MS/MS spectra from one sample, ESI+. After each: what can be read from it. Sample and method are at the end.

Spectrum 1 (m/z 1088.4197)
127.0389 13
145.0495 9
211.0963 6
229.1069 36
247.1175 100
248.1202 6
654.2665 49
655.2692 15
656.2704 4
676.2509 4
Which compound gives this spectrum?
Small ions: 145.0495 C6H9O4+, 127.0389 C6H7O3+. It comes off at 2.0 min.

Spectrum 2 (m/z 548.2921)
100.0756 13 C5H10NO+
154.0861 6 C8H12NO2+
182.0811 8 C9H12NO3+
200.0915 100 C9H14NO4+
201.0952 5
201.1231 45
283.1286 4
301.1391 9 C13H21N2O6+
349.2079 34 C14H29N4O6+
350.2116 4
400.2075 4
Identity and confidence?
C23H42N5O10+; most likely C23H41N5O10 as [M+H]+. No structure assigned. A better scan would help confirm this. It comes off at 1.9 min.

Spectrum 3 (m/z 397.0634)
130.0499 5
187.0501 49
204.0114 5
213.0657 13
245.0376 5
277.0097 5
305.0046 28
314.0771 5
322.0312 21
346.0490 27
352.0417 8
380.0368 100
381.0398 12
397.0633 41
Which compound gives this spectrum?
Mass differences fit NH3 to 380.0368, C2H5NO2 to 322.0312. Candidate ion formulas, none certain: C15H17N4O5S2+ 0.59; C23H13N2O3S+ 0.34. If right, neutral C15H16N4O5S2, [M+H]+. If C15H17N4O5S2+: peaks explained: 380.0368 C15H14N3O5S2+, 352.0417 C14H14N3O4S2+, 346.0490 C15H12N3O5S+, 322.0312 C13H12N3O3S2+, 314.0771 C15H12N3O5+, 305.0046 C13H9N2O3S2+, 277.0097 C12H9N2O2S2+, 130.0499 C5H8NO3+. It comes off at 2.2 min.

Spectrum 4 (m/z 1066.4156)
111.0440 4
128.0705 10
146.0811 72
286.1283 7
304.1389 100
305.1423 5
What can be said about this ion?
Small ions: 146.0811 C6H12NO3+, 128.0705 C6H10NO2+. It comes off at 2.3 min.

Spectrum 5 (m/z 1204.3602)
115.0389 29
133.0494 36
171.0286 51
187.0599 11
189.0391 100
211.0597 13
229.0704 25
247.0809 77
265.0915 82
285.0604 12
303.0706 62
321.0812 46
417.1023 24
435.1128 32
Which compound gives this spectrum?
Small ions: 171.0286 C7H7O5+, 133.0494 C5H9O4+, 115.0389 C5H7O3+. It comes off at 1.5 min.

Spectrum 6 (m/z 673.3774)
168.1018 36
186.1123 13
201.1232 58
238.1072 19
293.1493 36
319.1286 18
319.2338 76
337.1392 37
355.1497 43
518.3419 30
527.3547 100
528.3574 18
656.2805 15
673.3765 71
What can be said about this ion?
Small ions: 168.1018 C9H14NO2+. It comes off at 2.3 min.

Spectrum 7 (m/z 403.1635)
111.0552 78 C5H7N2O+
121.0647 15 C8H9O+
148.0425 16 C5H10NO2S+
175.0534 72
176.0374 100 C6H10NO3S+
180.1017 22 C10H14NO2+
208.0715 32 C9H10N3O3+
212.0916 30 C10H14NO4+
256.1288 16 C11H18N3O4+
272.0696 30 C10H14N3O4S+
291.0642 27 C10H15N2O6S+
294.1446 18 C14H20N3O4+
322.1392 35 C15H20N3O5+ (loss of CH7NOS)
339.1660 63 C15H23N4O5+ (loss of CH4OS)
What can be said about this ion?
Ion formula probably C16H27N4O6S+. Another ion of the same compound would help confirm this. It comes off at 1.7 min.

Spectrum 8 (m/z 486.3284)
129.1023 8 C6H13N2O+
166.0862 24 C9H12NO2+
168.1018 22 C9H14NO2+
183.1128 8 C9H15N2O2+
184.0967 25 C9H14NO3+
185.1283 28 C9H17N2O2+
201.1232 24
267.1337 78 C13H19N2O4+
303.2388 56 C14H31N4O3+
368.2178 10 C18H30N3O5+
385.2444 100 C18H33N4O5+
386.2472 11
468.3180 26 C23H42N5O5+ (loss of H2O)
486.3282 27 precursor
Best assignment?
C23H44N5O6+; most likely C23H43N5O6 as [M+H]+. No structure assigned. A better scan would help confirm this. It comes off at 1.9 min.
Candidates for C23H43N5O6 [M+H]+, with the chance of each: CC(C)C(NC(=O)CCC(=O)NCCCCCNC(=O)CCC(=O)NCCCCCN)C(=O)O (in silico) (0.14) | other (0.86)

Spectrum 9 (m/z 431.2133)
100.0392 15 C4H6NO2+
114.0549 10 C5H8NO2+
116.0705 14 C5H10NO2+
131.0814 18 C5H11N2O2+
154.0861 13 C8H12NO2+
165.1022 16 C9H13N2O+
181.0606 8 C8H9N2O3+
201.1231 100
213.0867 55 C9H13N2O4+
217.0820 10 C8H13N2O5+
231.0973 34 C9H15N2O5+
251.0484 9
283.1285 58 C13H19N2O5+
431.2112 11 precursor
Annotation?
Ion formula probably C18H31N4O8+. It comes off at 1.7 min.

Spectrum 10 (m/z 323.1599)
108.0443 4 C6H6NO+
111.0804 41 C7H11O+
122.0600 3
139.0753 100 C8H11O2+
140.0785 4
143.0700 5 C7H11O3+
147.0916 7 C9H11N2+
150.0549 20 C8H8NO2+
156.1019 12 C8H14NO2+
303.1423 7
323.1592 8 precursor
Best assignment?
C16H23N2O5+; most likely C16H22N2O5 as [M+H]+. No structure assigned. It comes off at 1.7 min.

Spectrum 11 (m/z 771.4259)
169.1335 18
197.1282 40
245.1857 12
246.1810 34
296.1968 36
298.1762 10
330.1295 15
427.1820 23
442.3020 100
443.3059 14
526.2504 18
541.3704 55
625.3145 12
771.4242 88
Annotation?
Small ions: 169.1335 C9H17N2O+. It comes off at 1.9 min.

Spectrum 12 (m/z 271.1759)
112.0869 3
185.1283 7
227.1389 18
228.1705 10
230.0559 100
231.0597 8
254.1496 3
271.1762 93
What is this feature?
Ion formula C12H23N4O3+; adduct and structure open. A better scan would help confirm this. It comes off at 1.6 min.

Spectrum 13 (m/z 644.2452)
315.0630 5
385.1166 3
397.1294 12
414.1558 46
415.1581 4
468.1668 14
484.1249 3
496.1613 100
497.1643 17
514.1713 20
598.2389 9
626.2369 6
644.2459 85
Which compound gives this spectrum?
No confident match or formula. It comes off at 1.1 min.

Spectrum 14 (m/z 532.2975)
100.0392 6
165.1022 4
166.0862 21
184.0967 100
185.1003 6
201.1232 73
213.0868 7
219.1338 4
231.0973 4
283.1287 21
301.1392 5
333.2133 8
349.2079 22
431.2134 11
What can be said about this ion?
Small ions: 166.0862 C9H12NO2+, 100.0392 C4H6NO2+. It comes off at 1.9 min.

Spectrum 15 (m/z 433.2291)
115.0389 7 C5H7O3+
127.0865 7 C6H11N2O+
131.0814 5 C5H11N2O2+
173.0920 14 C7H13N2O3+
201.1232 23
227.1024 4
231.0974 5 C9H15N2O5+
243.1338 100 C11H19N2O4+
244.1373 8
255.0973 8 C11H15N2O5+
273.1079 55 C11H17N2O6+
274.1114 4
283.1286 4 C13H19N2O5+
315.1548 25 C14H23N2O6+
Identity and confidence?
C18H33N4O8+; most likely C18H32N4O8 as [M+H]+. No structure assigned. It comes off at 2.0 min.
Candidates for C18H32N4O8 [M+H]+, with the chance of each: CC(=O)N(O)CCCCCNC(=O)CCC(=O)N(O)CCCNC(=O)CCC(=O)O (in silico) (0.11) | CC(=O)NC(CCCN(O)C(=O)CCC(=O)NCCCCCN(O)C(C)=O)C(=O)O (in silico) (0.05) | CC(=O)NCCCCCN(O)C(=O)CCC(=O)NCCCN(O)C(=O)CCC(=O)O (in silico) (0.05) | other (0.79)

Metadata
Organism: Streptomyces sp.
Mass spectrometer: Q Exactive
Medium: ISP-2 agar
Method: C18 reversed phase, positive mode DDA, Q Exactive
Extract: methanol
Time: 14 days
Material: culture extract
Dataset: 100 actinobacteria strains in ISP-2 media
